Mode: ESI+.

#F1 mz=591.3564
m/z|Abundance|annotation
89.059|999|C4H9O2+
133.085|390|C6H13O3+
90.062|162|
91.057|160|
107.966|155|
134.089|141|
73.046|127|
299.060|111|
285.007|106|
87.043|91|C4H7O2+
355.069|89|
80.947|70|
177.111|59|C8H17O4+
506.192|53|
85.096|48|
220.759|44|
166.914|44|
Interpretation: [M+H]+ of C26H54O14; best candidate, uncertain: HO-PEG13-OH, OCCOCCOCCOCCOCCOCCOCCOCCOCCOCCOCCOCCOCCO. Likely class: Organooxygen compounds. It comes off at 11.4 min.
Possible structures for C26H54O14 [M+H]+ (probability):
  HO-PEG13-OH, OCCOCCOCCOCCOCCOCCOCCOCCOCCOCCOCCOCCOCCO: 0.54
  other: 0.46

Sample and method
Species: Homo sapiens
Instrument: Orbitrap Fusion Lumos
Preparation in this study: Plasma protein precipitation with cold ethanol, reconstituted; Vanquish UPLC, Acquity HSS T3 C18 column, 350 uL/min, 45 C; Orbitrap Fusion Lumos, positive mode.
Run details: group: suite 1 material A; extract: cold ethanol protein precipitation; method: C18 HSS T3, positive mode; material: plasma (NIST RM 8231 suite)
Title: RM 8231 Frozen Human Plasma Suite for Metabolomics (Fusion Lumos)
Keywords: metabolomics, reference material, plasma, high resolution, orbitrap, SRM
